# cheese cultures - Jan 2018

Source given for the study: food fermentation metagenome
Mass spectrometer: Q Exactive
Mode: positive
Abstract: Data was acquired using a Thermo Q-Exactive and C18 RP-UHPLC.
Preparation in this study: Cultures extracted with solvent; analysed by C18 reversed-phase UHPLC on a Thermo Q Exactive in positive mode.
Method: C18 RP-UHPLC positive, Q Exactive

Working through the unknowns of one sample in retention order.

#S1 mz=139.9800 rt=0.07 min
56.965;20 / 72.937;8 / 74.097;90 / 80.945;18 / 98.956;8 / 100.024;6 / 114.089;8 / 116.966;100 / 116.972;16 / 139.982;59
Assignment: Reads as inorganic or metal-containing ion.

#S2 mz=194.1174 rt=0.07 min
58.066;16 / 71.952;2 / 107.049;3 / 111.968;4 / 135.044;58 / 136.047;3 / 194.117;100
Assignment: Tentatively (4-carboxyphenyl)methyl-trimethylazanium, C[N+](C)(C)Cc1ccc(C(=O)O)cc1 or a related isomer (C11H16NO2, [M]+).
Peak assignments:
  58.066 C3H8N+
  107.049 C7H7O+ loss of C4H9NO
  135.044 C8H7O2+ loss of C3H9N
  194.117 precursor
Possible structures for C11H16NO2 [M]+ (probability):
  (4-carboxyphenyl)methyl-trimethylazanium, C[N+](C)(C)Cc1ccc(C(=O)O)cc1 0.35
  (3-carboxyphenyl)methyl-trimethylazanium, C[N+](C)(C)Cc1cccc(C(=O)O)c1 0.06
  not listed 0.59

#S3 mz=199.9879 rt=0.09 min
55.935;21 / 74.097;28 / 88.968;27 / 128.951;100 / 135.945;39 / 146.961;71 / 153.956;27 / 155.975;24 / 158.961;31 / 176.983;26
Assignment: Reads as inorganic or metal-containing ion.

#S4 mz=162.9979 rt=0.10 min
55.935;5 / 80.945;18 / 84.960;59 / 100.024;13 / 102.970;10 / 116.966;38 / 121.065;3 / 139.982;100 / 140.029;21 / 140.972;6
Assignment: Reads as inorganic or metal-containing ion.

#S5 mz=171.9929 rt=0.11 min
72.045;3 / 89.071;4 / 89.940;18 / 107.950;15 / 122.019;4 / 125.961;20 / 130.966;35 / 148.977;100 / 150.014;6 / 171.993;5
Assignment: Reads as inorganic or metal-containing ion.

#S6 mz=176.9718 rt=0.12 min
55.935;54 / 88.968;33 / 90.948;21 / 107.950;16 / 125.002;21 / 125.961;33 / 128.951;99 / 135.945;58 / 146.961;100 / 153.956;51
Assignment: Reads as inorganic or metal-containing ion.

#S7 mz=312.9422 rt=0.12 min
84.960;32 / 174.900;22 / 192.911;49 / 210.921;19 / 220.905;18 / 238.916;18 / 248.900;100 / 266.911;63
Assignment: Reads as inorganic or metal-containing ion.

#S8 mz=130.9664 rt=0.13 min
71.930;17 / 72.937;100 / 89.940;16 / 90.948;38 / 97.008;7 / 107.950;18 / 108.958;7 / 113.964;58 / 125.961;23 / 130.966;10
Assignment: Reads as inorganic or metal-containing ion.

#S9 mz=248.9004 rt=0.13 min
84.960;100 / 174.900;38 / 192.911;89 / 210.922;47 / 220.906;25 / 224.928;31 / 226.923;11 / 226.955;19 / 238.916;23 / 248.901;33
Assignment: Reads as inorganic or metal-containing ion.

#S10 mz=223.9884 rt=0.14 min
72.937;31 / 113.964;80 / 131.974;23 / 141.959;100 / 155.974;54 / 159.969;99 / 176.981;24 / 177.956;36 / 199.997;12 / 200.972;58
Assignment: Reads as inorganic or metal-containing ion.

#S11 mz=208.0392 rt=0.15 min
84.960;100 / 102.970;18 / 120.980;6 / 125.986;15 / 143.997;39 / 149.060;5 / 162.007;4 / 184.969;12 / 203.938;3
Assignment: Reads as calcium adduct ion (CaC7H10N3O2+).

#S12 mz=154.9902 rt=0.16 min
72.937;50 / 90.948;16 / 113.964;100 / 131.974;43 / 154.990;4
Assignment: Reads as inorganic or metal-containing ion.

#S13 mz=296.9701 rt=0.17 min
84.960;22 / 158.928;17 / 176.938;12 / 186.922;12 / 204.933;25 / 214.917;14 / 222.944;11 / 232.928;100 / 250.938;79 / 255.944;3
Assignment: Reads as inorganic or metal-containing ion.

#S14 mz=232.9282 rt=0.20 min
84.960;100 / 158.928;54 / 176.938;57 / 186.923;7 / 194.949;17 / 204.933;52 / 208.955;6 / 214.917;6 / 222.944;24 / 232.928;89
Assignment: Reads as inorganic or metal-containing ion.

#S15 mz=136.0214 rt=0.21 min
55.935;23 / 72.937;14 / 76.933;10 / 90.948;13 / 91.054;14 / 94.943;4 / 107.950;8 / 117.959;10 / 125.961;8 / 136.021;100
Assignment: Reads as inorganic or metal-containing ion.

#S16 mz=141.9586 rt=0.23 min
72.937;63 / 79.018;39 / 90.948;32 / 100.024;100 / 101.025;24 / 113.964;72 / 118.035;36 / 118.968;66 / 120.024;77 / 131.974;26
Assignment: Reads as inorganic or metal-containing ion.

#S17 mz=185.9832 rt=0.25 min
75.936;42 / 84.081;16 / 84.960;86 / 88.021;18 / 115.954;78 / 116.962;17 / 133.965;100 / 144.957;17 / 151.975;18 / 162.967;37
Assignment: Reads as inorganic or metal-containing ion.

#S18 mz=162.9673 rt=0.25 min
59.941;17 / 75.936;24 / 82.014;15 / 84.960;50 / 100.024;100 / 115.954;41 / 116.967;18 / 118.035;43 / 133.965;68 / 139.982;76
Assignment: Reads as inorganic or metal-containing ion.

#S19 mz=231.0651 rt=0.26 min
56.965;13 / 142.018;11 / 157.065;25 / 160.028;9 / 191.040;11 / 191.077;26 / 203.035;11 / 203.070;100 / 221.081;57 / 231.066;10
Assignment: Ion formula probably C13H11O4+.

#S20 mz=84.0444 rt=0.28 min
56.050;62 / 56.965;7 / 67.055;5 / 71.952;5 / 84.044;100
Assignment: Likely formula C4H5NO ([M+H]+, ion C4H6NO+). A better scan would help confirm this.
Peak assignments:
  56.050 C3H6N+ loss of CO
  84.044 precursor

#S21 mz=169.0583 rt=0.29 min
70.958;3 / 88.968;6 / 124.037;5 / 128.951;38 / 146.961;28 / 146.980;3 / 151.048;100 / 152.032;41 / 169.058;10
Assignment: [M+Na]+ of C5H10N2O3, probably Glutamine, NC(=O)CCC(N)C(=O)O. Likely class: Carboxylic acids and derivatives.
Peak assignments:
  124.037 C4H7NNaO2+ loss of CH3NO
  151.048 C5H8N2NaO2+ loss of H2O
  152.032 C5H7NNaO3+ loss of NH3
  169.058 precursor
Possible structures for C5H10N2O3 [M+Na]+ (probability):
  Glutamine, NC(=O)CCC(N)C(=O)O 0.87
  not listed 0.13

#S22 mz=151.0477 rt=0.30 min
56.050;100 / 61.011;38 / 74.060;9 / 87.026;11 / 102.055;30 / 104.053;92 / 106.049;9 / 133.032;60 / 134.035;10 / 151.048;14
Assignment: Ion formula probably C5H8N2NaO2+. This ion alone may not settle the call. Much of the strong signal is not assigned to this ion.

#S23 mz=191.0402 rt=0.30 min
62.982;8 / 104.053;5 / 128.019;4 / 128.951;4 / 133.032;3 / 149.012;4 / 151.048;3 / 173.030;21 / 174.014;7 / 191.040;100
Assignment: Mass differences fit NH3 to 174.014, H2O to 173.030.

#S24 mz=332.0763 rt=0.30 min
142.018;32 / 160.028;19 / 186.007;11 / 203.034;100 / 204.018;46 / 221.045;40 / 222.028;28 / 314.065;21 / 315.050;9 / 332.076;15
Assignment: Reads as calcium adduct ion (CaC10H21O8Na+).

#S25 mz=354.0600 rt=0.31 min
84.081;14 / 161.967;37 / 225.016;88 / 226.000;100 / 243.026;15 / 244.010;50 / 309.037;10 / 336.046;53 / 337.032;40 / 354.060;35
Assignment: Mass differences fit NH3 to 337.032, C5H7NO3 to 225.016.

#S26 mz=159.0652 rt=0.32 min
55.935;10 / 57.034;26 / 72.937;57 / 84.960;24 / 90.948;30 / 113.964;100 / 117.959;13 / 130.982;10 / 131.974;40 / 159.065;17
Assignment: Ion formula probably C7H11O4+. This spectrum alone may not be enough to confirm it. Much of the strong signal is not assigned to this ion.

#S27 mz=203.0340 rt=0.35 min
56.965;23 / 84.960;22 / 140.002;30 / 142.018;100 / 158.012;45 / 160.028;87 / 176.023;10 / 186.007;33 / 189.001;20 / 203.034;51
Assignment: Reads as calcium adduct ion (CaC5H11N2O4+).

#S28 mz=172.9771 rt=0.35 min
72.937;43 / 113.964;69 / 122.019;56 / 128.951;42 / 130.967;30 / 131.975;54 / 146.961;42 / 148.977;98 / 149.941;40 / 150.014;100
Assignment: Reads as inorganic or metal-containing ion.

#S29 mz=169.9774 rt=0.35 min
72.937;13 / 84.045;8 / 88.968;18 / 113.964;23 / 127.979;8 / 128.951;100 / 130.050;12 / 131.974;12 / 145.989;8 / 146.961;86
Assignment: Reads as inorganic or metal-containing ion.

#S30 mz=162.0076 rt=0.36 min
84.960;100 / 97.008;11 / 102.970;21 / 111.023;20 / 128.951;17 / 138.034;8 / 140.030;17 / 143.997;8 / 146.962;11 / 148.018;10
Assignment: Reads as inorganic or metal-containing ion.

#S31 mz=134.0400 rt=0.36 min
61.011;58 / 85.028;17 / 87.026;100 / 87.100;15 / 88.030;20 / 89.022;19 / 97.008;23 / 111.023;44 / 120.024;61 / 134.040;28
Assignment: No annotation.

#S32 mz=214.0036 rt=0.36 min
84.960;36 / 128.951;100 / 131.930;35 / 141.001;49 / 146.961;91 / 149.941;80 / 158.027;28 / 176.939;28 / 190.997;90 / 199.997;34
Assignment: Reads as inorganic or metal-containing ion.

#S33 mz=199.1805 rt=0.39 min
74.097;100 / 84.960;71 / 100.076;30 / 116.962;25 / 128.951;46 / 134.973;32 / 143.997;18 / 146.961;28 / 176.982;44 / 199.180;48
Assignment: Likely formula C11H22N2O ([M+H]+, ion C11H23N2O+). Much of the strong signal is not assigned to this ion.

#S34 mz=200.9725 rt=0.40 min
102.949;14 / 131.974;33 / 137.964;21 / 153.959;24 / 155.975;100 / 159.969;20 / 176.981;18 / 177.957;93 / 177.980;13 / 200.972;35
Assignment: Reads as inorganic or metal-containing ion.
